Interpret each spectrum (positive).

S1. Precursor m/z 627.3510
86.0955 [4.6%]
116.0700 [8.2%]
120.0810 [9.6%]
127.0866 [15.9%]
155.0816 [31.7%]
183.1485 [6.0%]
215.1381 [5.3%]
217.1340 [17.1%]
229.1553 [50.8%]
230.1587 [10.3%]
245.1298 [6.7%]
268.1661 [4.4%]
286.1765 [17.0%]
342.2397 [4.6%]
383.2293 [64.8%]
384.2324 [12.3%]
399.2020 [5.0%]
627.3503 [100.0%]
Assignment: Tentatively Isoleucine, L-prolyl-phenylalanyl-prolylglycyl-prolyl-, CCC(C)C(NC(=O)C1CCCN1C(=O)CNC(=O)C1CCCN1C(=O)C(Cc1ccccc1)NC(=O)C1CCCN1)C(=O)O or a related isomer (C32H46N6O7, [M+H]+). Likely class: Polypeptides. Retention 2.7 min.
Peaks:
86.0955 = C5H12N+
116.0700 = C5H10NO2+
127.0866 = C6H11N2O+
155.0816 = C7H11N2O2+
183.1485 = C10H19N2O+
215.1381 = C10H19N2O3+
217.1340 = C13H17N2O+
229.1553 = C11H21N2O3+
245.1298 = C14H17N2O2+
268.1661 = C13H22N3O3+
286.1765 = C13H24N3O4+
399.2020 = C21H27N4O4+
627.3503 = C32H47N6O7+ precursor
Ranked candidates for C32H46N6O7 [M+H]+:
Isoleucine, L-prolyl-phenylalanyl-prolylglycyl-prolyl-, CCC(C)C(NC(=O)C1CCCN1C(=O)CNC(=O)C1CCCN1C(=O)C(Cc1ccccc1)NC(=O)C1CCCN1)C(=O)O, p=0.70
CC(C)CC(NC(=O)C1CCCN1C(=O)CNC(=O)C1CCCN1C(=O)C(Cc1ccccc1)NC(=O)C1CCCN1)C(=O)O (in silico), p=0.03
something else, p=0.27

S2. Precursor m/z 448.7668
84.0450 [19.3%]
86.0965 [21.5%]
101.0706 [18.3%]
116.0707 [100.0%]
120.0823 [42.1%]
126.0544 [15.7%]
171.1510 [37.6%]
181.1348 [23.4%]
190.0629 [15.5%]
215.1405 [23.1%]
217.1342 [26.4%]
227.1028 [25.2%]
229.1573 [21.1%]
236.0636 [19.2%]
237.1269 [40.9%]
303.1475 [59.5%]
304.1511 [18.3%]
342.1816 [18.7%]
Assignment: By mass alone: 116.0707 C5H10NO2+, 101.0706 C4H9N2O+, 86.0965 C5H12N+, 84.0450 C4H6NO+. Possible markers: 86.0965 (leucine or isoleucine immonium), 84.0450 (glutamate or glutamine fragment). No confident formula. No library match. Retention 2.8 min.

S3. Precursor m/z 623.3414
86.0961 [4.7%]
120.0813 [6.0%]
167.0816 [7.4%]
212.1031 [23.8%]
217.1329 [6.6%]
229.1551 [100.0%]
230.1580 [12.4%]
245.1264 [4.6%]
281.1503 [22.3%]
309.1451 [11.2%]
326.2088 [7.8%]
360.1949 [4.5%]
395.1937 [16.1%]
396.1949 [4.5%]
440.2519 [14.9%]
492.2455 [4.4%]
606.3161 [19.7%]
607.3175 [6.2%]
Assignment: Ion C29H47N6O9+, likely [M+H]+ of C29H46N6O9; structure open. Retention 2.9 min.
Peaks:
86.0961 = C5H12N+
167.0816 = C8H11N2O2+
212.1031 = C9H14N3O3+
217.1329 = C13H17N2O+
229.1551 = C11H21N2O3+
360.1949 = C12H30N3O9+
395.1937 = C18H27N4O6+
606.3161 = C29H44N5O9+

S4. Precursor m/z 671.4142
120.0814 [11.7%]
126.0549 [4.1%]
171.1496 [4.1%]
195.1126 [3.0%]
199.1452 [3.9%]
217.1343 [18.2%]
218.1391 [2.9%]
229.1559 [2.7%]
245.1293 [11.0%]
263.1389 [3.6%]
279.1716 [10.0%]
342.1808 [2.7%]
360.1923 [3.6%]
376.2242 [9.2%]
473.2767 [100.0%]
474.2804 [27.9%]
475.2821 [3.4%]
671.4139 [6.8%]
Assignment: Tentatively CC(C)CC(NC(=O)C(Cc1ccccc1)NC(=O)C1CCCN1C(=O)C1CCCN1C(=O)C(NC(=O)C(N)C(C)C)C(C)C)C(=O)O or a related isomer (C35H54N6O7, [M+H]+). Likely class: Polypeptides. Retention 2.8 min.
Peaks:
126.0549 = C6H8NO2+
171.1496 = C9H19N2O+
217.1343 = C13H17N2O+
245.1293 = C14H17N2O2+
473.2767 = C25H37N4O5+
671.4139 = C35H55N6O7+ precursor
Ranked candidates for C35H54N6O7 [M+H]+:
CC(C)CC(NC(=O)C(Cc1ccccc1)NC(=O)C1CCCN1C(=O)C1CCCN1C(=O)C(NC(=O)C(N)C(C)C)C(C)C)C(=O)O, p=0.58
CCC(C)C(NC(=O)C(Cc1ccccc1)NC(=O)C1CCCN1C(=O)C1CCCN1C(=O)C(NC(=O)C(N)C(C)C)C(C)C)C(=O)O (in silico), p=0.05
something else, p=0.37

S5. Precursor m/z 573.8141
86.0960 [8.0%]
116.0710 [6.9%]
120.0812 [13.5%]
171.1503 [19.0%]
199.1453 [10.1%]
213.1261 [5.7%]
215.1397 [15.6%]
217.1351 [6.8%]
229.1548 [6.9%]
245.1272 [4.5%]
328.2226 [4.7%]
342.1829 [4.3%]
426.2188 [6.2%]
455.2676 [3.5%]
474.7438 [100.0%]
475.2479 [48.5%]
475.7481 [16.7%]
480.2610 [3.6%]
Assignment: By mass alone: 116.0710 C5H10NO2+, 86.0960 C5H12N+. No confident formula. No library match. Retention 2.8 min.

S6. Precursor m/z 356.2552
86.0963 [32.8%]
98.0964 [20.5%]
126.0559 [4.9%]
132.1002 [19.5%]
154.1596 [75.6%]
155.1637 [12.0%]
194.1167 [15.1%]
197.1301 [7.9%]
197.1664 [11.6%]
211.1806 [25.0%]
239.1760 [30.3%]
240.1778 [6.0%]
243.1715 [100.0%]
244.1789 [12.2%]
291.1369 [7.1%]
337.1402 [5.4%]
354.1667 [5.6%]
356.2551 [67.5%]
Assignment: Ion C18H34N3O4+, likely [M+H]+ of C18H33N3O4; structure open. This scan alone may not settle the call. Retention 2.7 min.
Peaks:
86.0963 = C5H12N+
98.0964 = C6H12N+
126.0559 = C6H8NO2+
154.1596 = C10H20N+
194.1167 = C11H16NO2+
211.1806 = C12H23N2O+
239.1760 = C13H23N2O2+
243.1715 = C12H23N2O3+
244.1789 = C15H22N3+
356.2551 = C18H34N3O4+ precursor

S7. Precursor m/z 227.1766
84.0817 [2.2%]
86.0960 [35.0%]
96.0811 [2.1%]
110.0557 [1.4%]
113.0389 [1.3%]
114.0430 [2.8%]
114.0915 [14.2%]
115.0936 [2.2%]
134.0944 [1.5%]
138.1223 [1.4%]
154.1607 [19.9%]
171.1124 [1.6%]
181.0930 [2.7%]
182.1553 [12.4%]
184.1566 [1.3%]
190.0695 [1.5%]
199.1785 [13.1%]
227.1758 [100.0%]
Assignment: The ion is C12H23N2O2+. Likely class: Carboxylic acids and derivatives. This scan alone may not settle the call. Retention 2.8 min.
Peaks:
84.0817 = C5H10N+
86.0960 = C5H12N+
96.0811 = C6H10N+
114.0915 = C6H12NO+
171.1124 = C8H15N2O2+
227.1758 = C12H23N2O2+ precursor
Ranked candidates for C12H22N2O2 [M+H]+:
Cyclo(L-leucyl-leucyl), CC(C)CC1NC(=O)C(CC(C)C)NC1=O, p=0.36
Cyclo-(Leu-Ile), CCC(C)C1N=C(O)C(CC(C)C)N=C1O, p=0.08
cyclo(L-isoleucyl-isoleucyl), CCC(C)C1NC(=O)C(C(C)CC)NC1=O, p=0.05
something else, p=0.51

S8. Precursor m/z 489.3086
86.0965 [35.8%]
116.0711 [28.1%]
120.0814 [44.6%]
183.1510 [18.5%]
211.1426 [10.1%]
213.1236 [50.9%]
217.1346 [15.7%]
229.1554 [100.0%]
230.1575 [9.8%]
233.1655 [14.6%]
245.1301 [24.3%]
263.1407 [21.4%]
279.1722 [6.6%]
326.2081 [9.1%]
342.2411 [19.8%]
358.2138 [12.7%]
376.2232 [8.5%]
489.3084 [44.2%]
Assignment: Ion C26H41N4O5+, likely [M+H]+ of C26H40N4O5; structure open. Retention 2.8 min.
Peaks:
86.0965 = C5H12N+
116.0711 = C5H10NO2+
211.1426 = C11H19N2O2+
213.1236 = C10H17N2O3+
217.1346 = C13H17N2O+
229.1554 = C11H21N2O3+
233.1655 = C14H21N2O+
245.1301 = C19H17+
342.2411 = C22H32NO2+
376.2232 = C20H30N3O4+
489.3084 = C26H41N4O5+ precursor
Ranked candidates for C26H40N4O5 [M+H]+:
CCC(C)C(N)C(=O)NC(Cc1ccccc1)C(=O)N1CCCC1C(=O)NC(C(=O)O)C(C)CC (in silico), p=0.07
CCC(C)C(NC(=O)C1CCCN1C(=O)C(Cc1ccccc1)NC(=O)C(N)CC(C)C)C(=O)O (in silico), p=0.03
something else, p=0.90

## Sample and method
Study organism: Homo sapiens
Mass spectrometer: maXis
Medium: tryptic soy broth
Strain: Bacteroides sp. 4 1 36
Material: culture supernatant
Setting: anaerobic
Extract: SPE, 100% methanol elution
Method: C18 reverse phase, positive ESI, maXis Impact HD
Study: HMP cultures full set
Repository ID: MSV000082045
